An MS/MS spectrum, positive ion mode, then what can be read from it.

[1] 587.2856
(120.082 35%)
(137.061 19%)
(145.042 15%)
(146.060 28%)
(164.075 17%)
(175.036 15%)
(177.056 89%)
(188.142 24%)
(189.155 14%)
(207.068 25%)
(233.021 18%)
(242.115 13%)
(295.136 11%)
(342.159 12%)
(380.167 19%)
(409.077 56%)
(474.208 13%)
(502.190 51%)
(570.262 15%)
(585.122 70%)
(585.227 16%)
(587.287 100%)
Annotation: Tentative composition C33H39N4O6+. A better scan would help confirm this. Retention time: 186 s.

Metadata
Organism: Citrus sinensis
Instrument: maXis 4G
Preparation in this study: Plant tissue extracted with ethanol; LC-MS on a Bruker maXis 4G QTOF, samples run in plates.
Hlb disease rating: 4
Health: Sick
Genotype: rootstock: Swingle
Strain: Valencia
Material: Budwood
Study: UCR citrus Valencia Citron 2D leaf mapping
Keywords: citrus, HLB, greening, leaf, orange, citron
